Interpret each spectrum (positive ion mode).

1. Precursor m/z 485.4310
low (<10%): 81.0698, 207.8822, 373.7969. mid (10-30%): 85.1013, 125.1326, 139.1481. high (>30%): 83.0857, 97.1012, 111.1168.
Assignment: Fragments with one fitting formula: 139.1481 C10H19+, 125.1326 C9H17+, 111.1168 C8H15+, 97.1012 C7H13+, 85.1013 C6H13+, 83.0857 C6H11+, 81.0698 C6H9+. No confident formula. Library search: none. Retention 579 s.

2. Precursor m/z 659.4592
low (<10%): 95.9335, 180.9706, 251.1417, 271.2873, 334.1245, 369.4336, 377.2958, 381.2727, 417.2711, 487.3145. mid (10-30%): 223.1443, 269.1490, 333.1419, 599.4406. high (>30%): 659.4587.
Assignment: C36H64N2NaO7+; most likely C36H64N2O7 as [M+Na]+. No structure assigned. Retention 564 s.
Annotated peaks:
223.1443 C12H19N2O2+
251.1417 C16H20NaO+
269.1490 C13H21N2O4+
333.1419 C15H22N2NaO5+
334.1245 C15H21NNaO6+
381.2727 C19H38N2NaO4+
417.2711 C22H38N2NaO4+
487.3145 C26H44N2NaO5+
659.4587 C36H64N2NaO7+ precursor

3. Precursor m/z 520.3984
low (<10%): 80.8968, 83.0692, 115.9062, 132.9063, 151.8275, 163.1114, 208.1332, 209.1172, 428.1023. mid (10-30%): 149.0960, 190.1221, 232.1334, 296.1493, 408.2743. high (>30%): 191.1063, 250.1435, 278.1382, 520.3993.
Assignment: Ion formula probably C31H54NO5+. Retention 580 s.
Annotated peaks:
149.0960 C10H13O+
163.1114 C11H15O+
190.1221 C12H16NO+
191.1063 C12H15O2+
208.1332 C12H18NO2+
209.1172 C12H17O3+
232.1334 C14H18NO2+
250.1435 C14H20NO3+
278.1382 C15H20NO4+
296.1493 C15H22NO5+
408.2743 C23H38NO5+
520.3993 C31H54NO5+ precursor

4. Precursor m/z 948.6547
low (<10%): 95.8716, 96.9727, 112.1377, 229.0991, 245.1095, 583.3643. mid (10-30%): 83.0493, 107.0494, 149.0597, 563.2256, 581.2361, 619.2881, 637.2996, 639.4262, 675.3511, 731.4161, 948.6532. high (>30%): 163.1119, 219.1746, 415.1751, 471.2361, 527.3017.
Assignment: Fragments with one fitting formula: 163.1119 C11H15O+, 107.0494 C7H7O+, 83.0493 C5H7O+. No confident formula. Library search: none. Retention 584 s.

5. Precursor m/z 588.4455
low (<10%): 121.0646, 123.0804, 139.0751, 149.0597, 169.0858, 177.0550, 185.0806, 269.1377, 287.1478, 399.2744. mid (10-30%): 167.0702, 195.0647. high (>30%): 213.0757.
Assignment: C32H62NO8+; most likely C32H58O8 as [M+NH4]+. No structure assigned. Likely class: Carboxylic acids and derivatives. Retention 578 s.
Annotated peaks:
139.0751 C8H11O2+
149.0597 C9H9O2+
167.0702 C9H11O3+
177.0550 C10H9O3+
185.0806 C9H13O4+
195.0647 C10H11O4+
213.0757 C10H13O5+
269.1377 C14H21O5+
Chance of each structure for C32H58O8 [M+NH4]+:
tris(2-ethylhexyl) 2-acetyloxypropane-1,2,3-tricarboxylate, CCCCC(CC)COC(=O)CC(CC(=O)OCC(CC)CCCC)(OC(C)=O)C(=O)OCC(CC)CCCC 27%
other 73%

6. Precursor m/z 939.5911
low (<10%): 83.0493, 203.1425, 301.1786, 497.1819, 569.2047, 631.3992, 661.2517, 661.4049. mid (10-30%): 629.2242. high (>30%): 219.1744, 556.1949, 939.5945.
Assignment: Ion formula probably C56H84NaO10+. This ion alone may not settle the call. Retention 584 s.

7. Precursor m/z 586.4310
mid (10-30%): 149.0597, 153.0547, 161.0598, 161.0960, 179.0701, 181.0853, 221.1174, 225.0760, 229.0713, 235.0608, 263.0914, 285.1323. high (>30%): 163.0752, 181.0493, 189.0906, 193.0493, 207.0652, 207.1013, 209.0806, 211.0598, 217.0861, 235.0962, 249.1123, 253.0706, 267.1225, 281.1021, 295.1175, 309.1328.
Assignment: Fragments with one fitting formula: 153.0547 C8H9O3+. No confident formula. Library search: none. Retention 573 s.

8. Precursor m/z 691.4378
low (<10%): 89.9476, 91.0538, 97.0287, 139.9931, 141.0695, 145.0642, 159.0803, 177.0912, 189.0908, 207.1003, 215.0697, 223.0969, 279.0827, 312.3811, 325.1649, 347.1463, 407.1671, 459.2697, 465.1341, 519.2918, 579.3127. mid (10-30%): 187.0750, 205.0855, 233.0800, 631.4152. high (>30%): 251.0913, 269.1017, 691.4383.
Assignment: Ion formula probably C37H64NaO10+. This ion alone may not settle the call. Retention 586 s.
Annotated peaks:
141.0695 C11H9+
145.0642 C10H9O+
159.0803 C11H11O+
177.0912 C11H13O2+
187.0750 C12H11O2+
189.0908 C12H13O2+
205.0855 C12H13O3+
215.0697 C13H11O3+
223.0969 C12H15O4+
233.0800 C13H13O4+
251.0913 C13H15O5+
269.1017 C13H17O6+
279.0827 C12H16NaO6+
325.1649 C17H25O6+
347.1463 C17H24NaO6+
407.1671 C19H28NaO8+
459.2697 C25H40NaO6+
519.2918 C27H44NaO8+
579.3127 C29H48NaO10+
631.4152 C35H60NaO8+ (C2H4O2 lost)
691.4383 C37H64NaO10+ precursor

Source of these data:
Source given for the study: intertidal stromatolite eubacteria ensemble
Acquired on: Q Exactive
Preparation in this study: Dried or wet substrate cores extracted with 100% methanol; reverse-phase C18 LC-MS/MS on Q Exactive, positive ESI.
Extract: methanol (100%)
Material: stromatolite substrate core
Setting: Lower of pool
Method: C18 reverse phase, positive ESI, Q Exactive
Time: day 2
Core depth: bottom
Project: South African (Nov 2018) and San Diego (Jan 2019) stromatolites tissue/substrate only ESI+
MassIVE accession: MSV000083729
